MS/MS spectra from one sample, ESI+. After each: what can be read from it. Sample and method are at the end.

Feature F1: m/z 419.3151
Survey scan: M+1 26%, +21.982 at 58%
(149.023,1000) = C8H5O3+|(71.085,811) = C5H11+|(85.101,578) = C6H13+|(57.070,395) = C4H9+|(185.029,229)|(356.244,107)|(242.786,101)|(62.982,74)|(52.056,68)|(54.978,63)
Annotation: Ion C26H43O4+, likely [M+H]+ of C26H42O4; structure open. Class: Benzene and substituted derivatives. It comes off at 17.4 min.
Chance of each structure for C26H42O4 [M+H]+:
- Diisononyl phthalate, CC(C)CCCCCCOC(=O)c1ccccc1C(=O)OCCCCCCC(C)C (0.30)
- Bis(3,5,5-trimethylhexyl) phthalate, CC(CCOC(=O)c1ccccc1C(=O)OCCC(C)CC(C)(C)C)CC(C)(C)C (0.05)
- bis(2,4-dimethylheptyl) benzene-1,2-dicarboxylate, CCCC(C)CC(C)COC(=O)c1ccccc1C(=O)OCC(C)CC(C)CCC (0.03)
- other (0.62)

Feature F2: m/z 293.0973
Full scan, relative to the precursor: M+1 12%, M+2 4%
(160.060,1000) = C6H10NO4+ loss of C4H7NO4|(132.065,688) = C5H10NO3+ loss of C5H7NO5|(130.050,334) = C5H8NO3+ loss of C5H9NO5|(122.027,60)|(88.039,56) = C3H6NO2+|(114.055,55) = C5H8NO2+ loss of C5H9NO6|(293.096,51) = precursor|(188.037,48)|(84.044,46) = C4H6NO+|(149.023,43) = C8H5O3+ loss of C2H12N2O5|(86.060,40)|(230.103,39)|(142.032,36)
Annotation: [M+H]+ of C10H16N2O8; best candidate, uncertain: EDTA, O=C(O)CN(CCN(CC(=O)O)CC(=O)O)CC(=O)O. Class: Carboxylic acids and derivatives. It comes off at 17.6 min.
Chance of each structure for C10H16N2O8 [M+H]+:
- EDTA, O=C(O)CN(CCN(CC(=O)O)CC(=O)O)CC(=O)O (0.56)
- C=COON(CCN(CC(=O)O)CC(=O)O)OOC=C (0.08)
- NC(CC(=O)O)(CC(=O)O)CN(CC(=O)O)CC(=O)O (0.06)
- O=COCN(CCN(CC(=O)O)CC(=O)O)CC(=O)O (0.03)
- other (0.27)

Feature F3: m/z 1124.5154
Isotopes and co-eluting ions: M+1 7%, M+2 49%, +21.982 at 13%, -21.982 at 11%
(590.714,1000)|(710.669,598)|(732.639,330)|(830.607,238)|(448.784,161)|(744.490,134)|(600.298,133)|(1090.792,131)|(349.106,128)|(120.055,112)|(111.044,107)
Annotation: Fragments with one fitting formula: 120.055 C6H6N3+, 111.044 C6H7O2+. It comes off at 17.7 min.

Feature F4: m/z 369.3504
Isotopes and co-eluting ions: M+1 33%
(369.351,1000) = precursor|(57.070,847) = C4H9+|(81.070,753) = C6H9+|(147.117,719) = C11H15+|(109.101,685) = C8H13+|(135.117,604) = C10H15+|(103.091,481)|(260.039,422)|(69.070,392) = C5H9+|(272.221,375)
Annotation: Tentatively 5-beta-cholestan-3-beta,6-beta-diol, CC(C)CCCC(C)C1CCC2C3CC(O)C4CC(O)CCC4(C)C3CCC12C or a related isomer (C27H48O2, [M+H-2H2O]+). Class: Steroids and steroid derivatives. This scan alone may not settle the call. It comes off at 18.7 min.

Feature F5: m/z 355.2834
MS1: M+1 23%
(57.070,1000) = C4H9+|(71.085,380) = C5H11+|(355.283,338) = precursor|(109.101,274) = C8H13+|(81.070,263) = C6H9+|(127.112,242) = C8H15O+|(155.143,214) = C10H19O+|(85.101,189) = C6H13+|(95.086,187) = C7H11+|(235.942,186)|(73.988,163)|(82.097,155)
Annotation: The ion is C21H39O4+. It comes off at 19.2 min.

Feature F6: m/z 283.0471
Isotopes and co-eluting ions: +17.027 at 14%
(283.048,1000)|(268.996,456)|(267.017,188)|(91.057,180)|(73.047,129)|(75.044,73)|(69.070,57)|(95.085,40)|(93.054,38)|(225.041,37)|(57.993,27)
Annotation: Fragments with one fitting formula: 95.085 C7H11+, 93.054 C3H9O3+, 75.044 C3H7O2+, 69.070 C5H9+. It comes off at 19.8 min.

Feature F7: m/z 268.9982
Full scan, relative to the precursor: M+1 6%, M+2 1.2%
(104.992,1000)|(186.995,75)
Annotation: Probably not a sample metabolite as such: salt cluster ion, C6H9O6Na4+. It comes off at 20.4 min.

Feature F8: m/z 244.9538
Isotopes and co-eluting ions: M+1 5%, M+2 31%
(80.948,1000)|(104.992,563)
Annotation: Likely inorganic or metal-containing ion. It comes off at 20.4 min.

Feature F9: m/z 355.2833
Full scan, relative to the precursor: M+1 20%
(57.070,1000) = C4H9+|(127.112,460) = C8H15O+|(71.085,448) = C5H11+|(355.282,375) = precursor|(91.057,315)|(95.085,295) = C7H11+|(236.138,208)|(186.871,205)
Annotation: The ion is C21H39O4+. It comes off at 20.5 min.

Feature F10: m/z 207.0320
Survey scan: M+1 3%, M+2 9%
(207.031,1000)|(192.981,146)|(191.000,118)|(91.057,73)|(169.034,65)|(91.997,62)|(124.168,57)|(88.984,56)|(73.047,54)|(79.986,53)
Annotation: Likely metal adduct ion. It comes off at 21.2 min.

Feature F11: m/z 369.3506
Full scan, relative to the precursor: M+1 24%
(369.351,1000) = precursor|(147.117,988) = C11H15+|(95.085,630) = C7H11+|(109.101,587) = C8H13+|(71.085,562) = C5H11+|(161.132,487) = C12H17+|(135.117,437) = C10H15+|(57.070,436) = C4H9+|(81.070,410) = C6H9+|(287.271,317)|(299.728,301)|(67.054,284) = C5H7+|(144.904,283)|(85.101,282) = C6H13+|(355.953,281)|(143.876,243)
Annotation: Tentatively 5-beta-cholestan-3-beta,6-beta-diol, CC(C)CCCC(C)C1CCC2C3CC(O)C4CC(O)CCC4(C)C3CCC12C or a related isomer (C27H48O2, [M+H-2H2O]+). It comes off at 21.3 min.

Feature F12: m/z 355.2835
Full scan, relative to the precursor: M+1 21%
(57.070,1000) = C4H9+|(355.283,405) = precursor|(71.085,364) = C5H11+|(127.112,290) = C8H15O+|(95.085,272) = C7H11+|(85.101,253) = C6H13+|(155.143,211) = C10H19O+|(318.187,182)|(155.964,162)|(81.070,161) = C6H9+|(109.101,158) = C8H13+|(84.116,153)|(144.091,136)|(53.023,111)
Annotation: The ion is C21H39O4+. It comes off at 21.6 min.

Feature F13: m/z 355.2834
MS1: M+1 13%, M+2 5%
(57.070,1000) = C4H9+|(355.284,551) = precursor|(71.085,401) = C5H11+|(81.070,231) = C6H9+|(127.112,221) = C8H15O+|(95.085,203) = C7H11+|(91.057,183)|(85.101,180) = C6H13+|(272.342,173)|(214.849,171)|(100.038,146)|(73.047,145)
Annotation: The ion is C21H39O4+. It comes off at 21.9 min.

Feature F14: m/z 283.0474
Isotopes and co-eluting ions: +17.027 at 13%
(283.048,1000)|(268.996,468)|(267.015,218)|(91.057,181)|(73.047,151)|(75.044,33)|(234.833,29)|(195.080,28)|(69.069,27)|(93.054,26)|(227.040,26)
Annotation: Fragments with one fitting formula: 93.054 C3H9O3+, 75.044 C3H7O2+, 69.069 C5H9+. It comes off at 22.2 min.

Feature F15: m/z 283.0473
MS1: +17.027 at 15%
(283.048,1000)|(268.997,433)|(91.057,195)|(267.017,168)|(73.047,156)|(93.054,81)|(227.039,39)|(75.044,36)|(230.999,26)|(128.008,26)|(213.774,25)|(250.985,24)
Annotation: Fragments with one fitting formula: 93.054 C3H9O3+, 75.044 C3H7O2+. It comes off at 22.7 min.

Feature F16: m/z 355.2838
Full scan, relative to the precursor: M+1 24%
(57.070,1000) = C4H9+|(71.086,315) = C5H11+|(127.111,307) = C8H15O+|(85.101,292) = C6H13+|(95.085,248) = C7H11+|(91.057,194)|(355.285,182) = precursor|(155.143,153) = C10H19O+|(252.115,137)|(81.070,123) = C6H9+|(212.867,122)|(167.060,120)
Annotation: The ion is C21H39O4+. It comes off at 23.1 min.

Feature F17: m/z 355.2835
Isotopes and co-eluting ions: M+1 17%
(57.070,1000) = C4H9+|(355.283,393) = precursor|(71.086,350) = C5H11+|(127.112,348) = C8H15O+|(81.070,236) = C6H9+|(57.072,179)|(91.057,161)|(67.054,161) = C5H7+|(144.190,153)|(169.899,152)|(62.985,140)|(74.023,121)
Annotation: Ion formula probably C21H39O4+. It comes off at 23.8 min.

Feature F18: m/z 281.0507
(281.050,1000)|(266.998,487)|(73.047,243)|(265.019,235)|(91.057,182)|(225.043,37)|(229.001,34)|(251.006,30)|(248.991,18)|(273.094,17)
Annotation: Likely siloxane background ion. It comes off at 24.0 min.

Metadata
Organism or sample type: Homo sapiens
Instrument: Thermo Q Exactive Orbitrap
Sample metadata: genotype: wild type; time: 24 hours; material: lung cancer cells; strain: A549; method: reversed phase C18, positive mode; treatment: 10pc FBS and [U-13C6] glucose
Study: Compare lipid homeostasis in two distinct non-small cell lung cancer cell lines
